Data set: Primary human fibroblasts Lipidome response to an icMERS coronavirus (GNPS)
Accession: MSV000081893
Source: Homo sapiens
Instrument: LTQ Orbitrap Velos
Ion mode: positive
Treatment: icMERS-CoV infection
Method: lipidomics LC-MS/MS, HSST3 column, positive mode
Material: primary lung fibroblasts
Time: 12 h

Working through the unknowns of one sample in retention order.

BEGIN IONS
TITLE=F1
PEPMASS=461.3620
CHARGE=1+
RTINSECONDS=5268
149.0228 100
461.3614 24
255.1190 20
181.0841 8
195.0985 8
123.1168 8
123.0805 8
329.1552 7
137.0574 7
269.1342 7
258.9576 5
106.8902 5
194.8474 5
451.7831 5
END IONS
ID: Best ion formula, uncertain: C29H49O4+. This scan alone may not settle the call. Confidence 0.77.
Structure candidates for C29H48O4 [M+H]+, most likely first: 1-O-decyl 2-O-undecyl benzene-1,2-dicarboxylate, CCCCCCCCCCCOC(=O)c1ccccc1C(=O)OCCCCCCCCCC 12%; 1-O-decyl 2-O-(9-methyldecyl) benzene-1,2-dicarboxylate, CCCCCCCCCCOC(=O)c1ccccc1C(=O)OCCCCCCCCC(C)C 6%; 2-O-(8-methylnonyl) 1-O-undecyl benzene-1,2-dicarboxylate, CCCCCCCCCCCOC(=O)c1ccccc1C(=O)OCCCCCCCC(C)C 4%; 2-O-hexan-3-yl 1-O-pentadecyl benzene-1,2-dicarboxylate, CCCCCCCCCCCCCCCOC(=O)c1ccccc1C(=O)OC(CC)CCC 3%; 1-O-octyl 2-O-tridecyl benzene-1,2-dicarboxylate, CCCCCCCCCCCCCOC(=O)c1ccccc1C(=O)OCCCCCCCC 3%; something else 72%
Peaks: m/z 461.3614 C29H49O4+ (precursor); m/z 149.0228 C8H5O3+; m/z 123.1168 C9H15+; m/z 123.0805 C8H11O+

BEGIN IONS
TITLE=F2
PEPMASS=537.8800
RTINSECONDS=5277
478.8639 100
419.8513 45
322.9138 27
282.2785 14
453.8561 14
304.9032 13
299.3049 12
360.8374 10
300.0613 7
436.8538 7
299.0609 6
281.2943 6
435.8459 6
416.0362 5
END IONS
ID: Reads as inorganic or metal-containing ion. Confidence 0.80.

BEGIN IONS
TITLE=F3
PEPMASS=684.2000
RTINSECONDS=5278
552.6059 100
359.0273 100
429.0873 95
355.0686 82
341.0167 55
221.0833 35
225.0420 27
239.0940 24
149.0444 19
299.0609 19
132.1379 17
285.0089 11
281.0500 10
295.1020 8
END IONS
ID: Reads as siloxane background ion. Confidence 0.95.

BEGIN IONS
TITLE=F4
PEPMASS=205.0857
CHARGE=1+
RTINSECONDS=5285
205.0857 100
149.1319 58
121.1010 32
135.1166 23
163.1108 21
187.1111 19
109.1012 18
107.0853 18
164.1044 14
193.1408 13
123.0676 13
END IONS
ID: Small ions: 107.0853 C8H11+.

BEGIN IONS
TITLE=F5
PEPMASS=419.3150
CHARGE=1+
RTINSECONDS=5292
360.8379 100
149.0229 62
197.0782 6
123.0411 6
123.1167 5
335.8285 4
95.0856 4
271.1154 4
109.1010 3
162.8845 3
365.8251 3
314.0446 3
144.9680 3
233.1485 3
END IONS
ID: Ion C26H43O4+, likely [M+H]+ of C26H42O4; structure open. Some main peaks are unassigned, so the spectrum may be mixed.

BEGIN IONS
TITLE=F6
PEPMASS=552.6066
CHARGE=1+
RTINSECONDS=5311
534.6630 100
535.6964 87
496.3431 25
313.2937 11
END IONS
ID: Best ion formula, uncertain: C37H78NO+.

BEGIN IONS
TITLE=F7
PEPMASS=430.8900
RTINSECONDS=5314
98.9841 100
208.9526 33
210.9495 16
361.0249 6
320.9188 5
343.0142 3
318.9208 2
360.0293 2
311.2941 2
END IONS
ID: Reads as inorganic or metal-containing ion. Confidence 0.80.

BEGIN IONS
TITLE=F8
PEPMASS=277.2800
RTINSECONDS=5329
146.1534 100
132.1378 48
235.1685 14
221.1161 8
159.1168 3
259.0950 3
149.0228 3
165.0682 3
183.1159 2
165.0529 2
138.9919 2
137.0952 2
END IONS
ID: Unassigned.

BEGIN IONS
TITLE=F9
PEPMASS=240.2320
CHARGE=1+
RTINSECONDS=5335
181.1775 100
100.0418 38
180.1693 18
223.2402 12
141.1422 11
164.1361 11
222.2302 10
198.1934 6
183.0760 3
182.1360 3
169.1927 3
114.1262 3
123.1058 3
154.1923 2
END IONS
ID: Composition C15H30NO+; not identified further. This scan alone may not settle the call. Some main peaks are unassigned, so the spectrum may be mixed.

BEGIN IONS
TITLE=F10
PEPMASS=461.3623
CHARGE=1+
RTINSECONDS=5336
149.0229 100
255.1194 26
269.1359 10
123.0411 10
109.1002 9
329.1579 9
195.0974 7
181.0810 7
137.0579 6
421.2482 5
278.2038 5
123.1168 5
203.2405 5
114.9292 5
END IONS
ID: Ion C29H49O4+, likely [M+H]+ of C29H48O4; structure open. This scan alone may not settle the call. Confidence 0.88.
Structure candidates for C29H48O4 [M+H]+, most likely first: 1-O-decyl 2-O-undecyl benzene-1,2-dicarboxylate, CCCCCCCCCCCOC(=O)c1ccccc1C(=O)OCCCCCCCCCC 20%; CCCCCCCCCCCCCCOC(=O)c1ccccc1C(=O)OC(C(C)C)C(C)C 3%; 2-O-heptan-2-yl 1-O-tetradecyl benzene-1,2-dicarboxylate, CCCCCCCCCCCCCCOC(=O)c1ccccc1C(=O)OC(C)CCCCC 3%; something else 74%
Peaks: m/z 149.0229 C8H5O3+; m/z 123.1168 C9H15+; m/z 109.1002 C8H13+

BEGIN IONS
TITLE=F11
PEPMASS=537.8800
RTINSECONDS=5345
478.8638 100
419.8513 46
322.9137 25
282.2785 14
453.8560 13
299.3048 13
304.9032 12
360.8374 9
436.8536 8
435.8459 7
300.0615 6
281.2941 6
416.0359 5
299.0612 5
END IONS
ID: Reads as inorganic or metal-containing ion. Confidence 0.80.

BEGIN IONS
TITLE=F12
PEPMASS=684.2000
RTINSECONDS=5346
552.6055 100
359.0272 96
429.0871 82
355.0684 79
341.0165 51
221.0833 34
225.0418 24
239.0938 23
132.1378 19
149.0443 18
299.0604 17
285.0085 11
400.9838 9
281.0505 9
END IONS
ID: Reads as siloxane background ion. Confidence 0.95.

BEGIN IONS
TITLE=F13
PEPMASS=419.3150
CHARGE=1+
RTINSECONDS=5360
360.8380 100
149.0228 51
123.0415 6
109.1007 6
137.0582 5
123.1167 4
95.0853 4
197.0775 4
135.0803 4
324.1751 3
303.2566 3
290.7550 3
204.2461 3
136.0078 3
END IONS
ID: Ion C26H43O4+, likely [M+H]+ of C26H42O4; structure open. Some main peaks are unassigned, so the spectrum may be mixed.

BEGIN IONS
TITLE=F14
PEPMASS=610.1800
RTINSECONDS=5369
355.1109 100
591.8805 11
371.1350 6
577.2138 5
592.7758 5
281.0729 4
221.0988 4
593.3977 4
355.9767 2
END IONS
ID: Reads as siloxane background ion. This scan alone may not settle the call. Confidence 0.93.

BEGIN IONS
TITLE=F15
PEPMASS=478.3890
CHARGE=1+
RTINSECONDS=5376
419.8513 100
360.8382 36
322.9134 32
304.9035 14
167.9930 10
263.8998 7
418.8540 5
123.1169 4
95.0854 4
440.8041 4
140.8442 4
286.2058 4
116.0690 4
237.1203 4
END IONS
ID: Best ion formula, uncertain: C29H52NO4+. This scan alone may not settle the call. Some main peaks are unassigned, so the spectrum may be mixed.
